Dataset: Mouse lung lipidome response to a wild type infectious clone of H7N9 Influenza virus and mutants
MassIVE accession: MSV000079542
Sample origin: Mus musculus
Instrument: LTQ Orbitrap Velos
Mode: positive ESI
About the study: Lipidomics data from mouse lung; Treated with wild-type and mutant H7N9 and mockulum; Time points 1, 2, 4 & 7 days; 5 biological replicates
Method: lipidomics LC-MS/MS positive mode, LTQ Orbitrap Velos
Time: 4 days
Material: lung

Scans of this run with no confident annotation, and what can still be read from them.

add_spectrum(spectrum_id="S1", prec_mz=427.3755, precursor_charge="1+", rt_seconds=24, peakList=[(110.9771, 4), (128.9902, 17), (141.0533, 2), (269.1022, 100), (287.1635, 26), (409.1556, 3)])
Composition C26H51O4+; not identified further. A better scan would help confirm this. Some main peaks are unassigned, so the spectrum may be mixed.

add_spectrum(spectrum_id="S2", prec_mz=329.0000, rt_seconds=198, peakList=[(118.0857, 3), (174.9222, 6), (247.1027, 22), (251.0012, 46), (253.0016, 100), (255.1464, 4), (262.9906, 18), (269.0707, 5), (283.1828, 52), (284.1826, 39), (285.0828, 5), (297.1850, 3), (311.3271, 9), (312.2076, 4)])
Composition C10H14KN2O4S2+; not identified further. A better scan would help confirm this.

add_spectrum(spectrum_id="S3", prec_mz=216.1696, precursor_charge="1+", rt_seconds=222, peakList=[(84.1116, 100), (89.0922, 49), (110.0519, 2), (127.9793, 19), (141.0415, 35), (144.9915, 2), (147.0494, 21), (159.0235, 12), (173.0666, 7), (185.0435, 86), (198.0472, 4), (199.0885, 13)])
Composition C10H22N3O2+; not identified further. A better scan would help confirm this. Some main peaks are unassigned, so the spectrum may be mixed.

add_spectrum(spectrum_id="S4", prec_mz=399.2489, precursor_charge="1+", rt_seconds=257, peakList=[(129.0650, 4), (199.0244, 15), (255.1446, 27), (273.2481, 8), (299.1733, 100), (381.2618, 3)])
Composition C18H40O7P+; not identified further. A better scan would help confirm this. Some main peaks are unassigned, so the spectrum may be mixed.

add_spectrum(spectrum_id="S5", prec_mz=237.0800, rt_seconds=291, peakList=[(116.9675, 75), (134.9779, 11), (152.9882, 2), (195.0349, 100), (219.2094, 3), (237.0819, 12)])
Reads as calcium adduct ion (CaC8H21O3S+).

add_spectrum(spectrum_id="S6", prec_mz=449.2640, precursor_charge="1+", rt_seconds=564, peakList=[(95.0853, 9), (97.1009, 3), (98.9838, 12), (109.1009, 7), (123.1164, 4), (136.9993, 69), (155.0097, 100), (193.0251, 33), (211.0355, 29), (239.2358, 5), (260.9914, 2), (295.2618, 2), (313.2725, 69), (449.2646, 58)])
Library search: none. Ranked ion formulas (unconfirmed): C22H42O7P+, score 0.44. Low-mass fragments fit 109.1009 C8H13+, 95.0853 C7H11+.

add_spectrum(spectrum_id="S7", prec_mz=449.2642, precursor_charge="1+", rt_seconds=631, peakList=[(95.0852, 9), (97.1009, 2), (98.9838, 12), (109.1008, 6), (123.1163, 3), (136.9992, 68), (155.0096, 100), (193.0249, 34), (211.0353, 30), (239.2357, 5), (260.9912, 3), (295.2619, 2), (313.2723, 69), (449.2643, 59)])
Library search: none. Ranked ion formulas (unconfirmed): C22H42O7P+, score 0.25. Low-mass fragments fit 109.1008 C8H13+, 95.0852 C7H11+.

add_spectrum(spectrum_id="S8", prec_mz=399.2486, precursor_charge="1+", rt_seconds=643, peakList=[(98.9837, 42, "H4O4P+"), (101.0594, 6, "C5H9O2+"), (101.0957, 28, "C6H13O+"), (111.0435, 14, "C6H7O2+"), (124.9992, 19, "C2H6O4P+"), (129.0542, 6, "C6H9O3+"), (143.0096, 49, "C2H8O5P+"), (199.0718, 100, "C6H16O5P+"), (243.0981, 3), (296.2917, 4), (299.1598, 8, "C12H28O6P+")])
[M+H]+ of C18H39O7P; probably Tri(butoxyethyl)phosphate, CCCCOCCOP(=O)(OCCOCCCC)OCCOCCCC or a near isomer. Class: Organic phosphoric acids and derivatives.
Structure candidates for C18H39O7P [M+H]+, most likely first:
  Tri(butoxyethyl)phosphate, CCCCOCCOP(=O)(OCCOCCCC)OCCOCCCC (45%)
  not listed (55%)

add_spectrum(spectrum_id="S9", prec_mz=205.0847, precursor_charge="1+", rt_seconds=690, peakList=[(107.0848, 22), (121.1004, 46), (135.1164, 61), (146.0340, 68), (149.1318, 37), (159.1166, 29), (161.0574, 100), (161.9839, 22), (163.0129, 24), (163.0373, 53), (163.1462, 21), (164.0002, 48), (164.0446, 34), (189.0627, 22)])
Tentative composition C12H13O3+. This spectrum alone may not be enough to confirm it.

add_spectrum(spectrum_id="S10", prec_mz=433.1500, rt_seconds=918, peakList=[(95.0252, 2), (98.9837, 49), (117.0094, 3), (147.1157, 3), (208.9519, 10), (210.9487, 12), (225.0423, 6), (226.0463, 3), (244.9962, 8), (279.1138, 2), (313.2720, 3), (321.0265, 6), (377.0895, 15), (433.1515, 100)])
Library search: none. Formula: undetermined. Losses from the precursor: C4H8 to 377.0895. Low-mass fragments fit 147.1157 C11H15+.

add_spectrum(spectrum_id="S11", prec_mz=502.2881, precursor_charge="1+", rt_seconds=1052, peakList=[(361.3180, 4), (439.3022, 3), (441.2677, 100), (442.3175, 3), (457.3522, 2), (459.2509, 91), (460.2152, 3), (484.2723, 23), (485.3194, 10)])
Composition C23H46NNaO7P+; not identified further. A better scan would help confirm this.

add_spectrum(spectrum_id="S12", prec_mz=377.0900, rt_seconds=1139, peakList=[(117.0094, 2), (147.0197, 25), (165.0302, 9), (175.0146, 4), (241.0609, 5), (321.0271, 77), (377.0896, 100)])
Reads as calcium adduct ion (CaC17H21O7+).

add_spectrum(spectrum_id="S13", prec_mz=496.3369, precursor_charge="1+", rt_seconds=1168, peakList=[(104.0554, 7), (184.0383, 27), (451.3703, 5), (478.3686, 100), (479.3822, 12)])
Tentative composition C24H51NO7P+. Some main peaks are unassigned, so the spectrum may be mixed.

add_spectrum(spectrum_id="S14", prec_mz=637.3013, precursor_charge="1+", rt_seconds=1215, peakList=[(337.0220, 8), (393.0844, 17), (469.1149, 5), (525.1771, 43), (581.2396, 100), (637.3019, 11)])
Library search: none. Ranked ion formulas (unconfirmed): C28H46N4NaO11+, score 0.18. Losses from the precursor: C4H8 to 581.2396.

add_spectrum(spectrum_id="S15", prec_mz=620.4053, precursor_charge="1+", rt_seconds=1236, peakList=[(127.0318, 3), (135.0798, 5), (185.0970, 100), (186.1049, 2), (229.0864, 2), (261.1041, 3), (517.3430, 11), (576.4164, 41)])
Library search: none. Formula: undetermined. Losses from the precursor: CO2 to 576.4164. Low-mass fragments fit 135.0798 C9H11O+.

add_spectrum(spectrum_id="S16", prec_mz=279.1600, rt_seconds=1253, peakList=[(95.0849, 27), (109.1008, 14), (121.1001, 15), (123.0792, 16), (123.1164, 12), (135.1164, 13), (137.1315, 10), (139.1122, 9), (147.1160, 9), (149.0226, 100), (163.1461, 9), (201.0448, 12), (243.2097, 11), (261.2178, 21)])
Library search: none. Ranked ion formulas (unconfirmed): C13H27O4S+, score 0.38. Low-mass fragments fit 147.1160 C11H15+, 137.1315 C10H17+, 135.1164 C10H15+, 123.1164 C9H15+, 121.1001 C9H13+, 109.1008 C8H13+, 95.0849 C7H11+.

add_spectrum(spectrum_id="S17", prec_mz=282.2778, precursor_charge="1+", rt_seconds=1268, peakList=[(95.0852, 8, "C7H11+"), (97.1008, 11, "C7H13+"), (100.0752, 5, "C5H10NO+"), (109.1006, 7, "C8H13+"), (111.1162, 9, "C8H15+"), (114.0908, 9, "C6H12NO+"), (121.1006, 7, "C9H13+"), (128.1063, 7, "C7H14NO+"), (135.1161, 12, "C10H15+"), (149.1317, 9, "C11H17+"), (163.1471, 5), (247.2404, 29, "C18H31+"), (265.2509, 25, "C18H33O+"), (282.2776, 100, "C18H36NO+ precursor")])
Tentatively the lipid FA 18:1 amide (C18H35NO, [M+H]+).

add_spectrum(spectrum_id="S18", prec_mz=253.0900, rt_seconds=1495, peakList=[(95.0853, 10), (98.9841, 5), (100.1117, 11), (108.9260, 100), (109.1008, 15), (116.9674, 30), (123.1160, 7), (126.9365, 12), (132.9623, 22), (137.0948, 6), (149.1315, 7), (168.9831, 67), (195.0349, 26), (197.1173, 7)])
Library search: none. Formula: undetermined. Low-mass fragments fit 149.1315 C11H17+, 123.1160 C9H15+, 109.1008 C8H13+, 95.0853 C7H11+.

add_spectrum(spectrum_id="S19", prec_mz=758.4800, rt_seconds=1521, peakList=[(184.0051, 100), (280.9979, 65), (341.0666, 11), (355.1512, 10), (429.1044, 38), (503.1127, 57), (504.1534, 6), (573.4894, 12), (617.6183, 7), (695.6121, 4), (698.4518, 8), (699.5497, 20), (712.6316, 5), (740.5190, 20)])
Tentative composition C44H64N5O6+. Another ion of the same compound would help confirm this. Some main peaks are unassigned, so the spectrum may be mixed.

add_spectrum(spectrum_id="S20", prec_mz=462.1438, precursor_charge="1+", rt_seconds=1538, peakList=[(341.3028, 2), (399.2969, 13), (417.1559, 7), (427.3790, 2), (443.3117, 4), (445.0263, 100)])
Likely siloxane background ion. A better scan would help confirm this.

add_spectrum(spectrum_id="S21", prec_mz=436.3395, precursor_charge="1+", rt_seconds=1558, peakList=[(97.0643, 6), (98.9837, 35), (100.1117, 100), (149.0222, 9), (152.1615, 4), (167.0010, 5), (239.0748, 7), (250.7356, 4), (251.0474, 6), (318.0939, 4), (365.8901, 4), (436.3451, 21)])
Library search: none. Formula: undetermined. Low-mass fragments fit 100.1117 C6H14N+, 97.0643 C6H9O+.

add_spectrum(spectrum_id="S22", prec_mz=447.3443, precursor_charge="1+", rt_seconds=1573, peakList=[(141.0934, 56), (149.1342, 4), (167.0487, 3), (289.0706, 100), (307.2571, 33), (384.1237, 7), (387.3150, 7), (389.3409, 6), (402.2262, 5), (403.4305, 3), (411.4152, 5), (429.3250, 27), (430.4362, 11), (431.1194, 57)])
Tentative composition C28H47O4+. Some main peaks are unassigned, so the spectrum may be mixed.

add_spectrum(spectrum_id="S23", prec_mz=399.2500, rt_seconds=1712, peakList=[(128.9998, 4), (199.0628, 12), (255.1339, 27, "C10H24O5P+"), (273.2564, 5), (299.1253, 100, "C11H24O7P+"), (299.9700, 2), (354.2960, 2), (381.3235, 10)])
[M+H]+ of C18H39O7P, probably Tri(butoxyethyl)phosphate, CCCCOCCOP(=O)(OCCOCCCC)OCCOCCCC. Class: Organic phosphoric acids and derivatives. A better scan would help confirm this.
Structure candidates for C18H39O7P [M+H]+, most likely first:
  Tri(butoxyethyl)phosphate, CCCCOCCOP(=O)(OCCOCCCC)OCCOCCCC (85%)
  not listed (15%)

add_spectrum(spectrum_id="S24", prec_mz=861.5700, precursor_charge="1+", rt_seconds=1725, peakList=[(213.0587, 5), (219.1153, 7, "C17H15+"), (486.2343, 5), (498.2778, 9), (524.3029, 7), (592.2633, 100, "C30H43NO9P+"), (648.2336, 11), (654.6547, 4), (676.5682, 15), (770.4026, 6), (774.6298, 18), (787.6448, 6), (843.7518, 11), (844.6781, 5)])
Tentatively the lipid PC 40:9;O (C48H78NO9P, [M+NH4]+).

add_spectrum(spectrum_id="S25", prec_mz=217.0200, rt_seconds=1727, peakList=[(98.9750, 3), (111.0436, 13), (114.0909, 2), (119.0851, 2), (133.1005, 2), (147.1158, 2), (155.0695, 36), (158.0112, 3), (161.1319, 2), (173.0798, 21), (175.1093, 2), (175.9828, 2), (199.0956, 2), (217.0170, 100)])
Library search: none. Formula: undetermined.

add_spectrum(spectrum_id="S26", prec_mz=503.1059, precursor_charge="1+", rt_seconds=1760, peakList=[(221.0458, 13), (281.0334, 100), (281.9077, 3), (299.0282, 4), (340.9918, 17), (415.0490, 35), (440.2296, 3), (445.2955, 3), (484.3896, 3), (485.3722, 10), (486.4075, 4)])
Likely siloxane background ion. A better scan would help confirm this.

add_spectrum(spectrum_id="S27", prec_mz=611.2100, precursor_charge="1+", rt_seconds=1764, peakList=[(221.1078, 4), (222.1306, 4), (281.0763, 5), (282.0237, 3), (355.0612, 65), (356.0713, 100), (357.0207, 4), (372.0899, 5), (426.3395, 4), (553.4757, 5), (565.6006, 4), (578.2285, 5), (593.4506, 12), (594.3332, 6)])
Likely siloxane background ion. A better scan would help confirm this.

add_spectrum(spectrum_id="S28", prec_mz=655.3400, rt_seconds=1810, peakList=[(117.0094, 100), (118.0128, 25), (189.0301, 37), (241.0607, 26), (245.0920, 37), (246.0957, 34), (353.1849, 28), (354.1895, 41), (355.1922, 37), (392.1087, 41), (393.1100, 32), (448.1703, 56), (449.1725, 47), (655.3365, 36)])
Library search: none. Formula: undetermined.

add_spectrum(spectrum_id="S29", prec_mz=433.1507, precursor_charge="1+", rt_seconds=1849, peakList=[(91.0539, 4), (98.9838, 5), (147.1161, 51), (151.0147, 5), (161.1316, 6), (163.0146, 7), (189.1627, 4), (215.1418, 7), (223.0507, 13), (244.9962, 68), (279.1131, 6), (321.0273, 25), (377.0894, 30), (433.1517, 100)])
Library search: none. Ranked ion formulas (unconfirmed): C19H31O7P2+, score 0.20. Losses from the precursor: C4H8 to 377.0894. Low-mass fragments fit 161.1316 C12H17+, 147.1161 C11H15+, 91.0539 C7H7+.
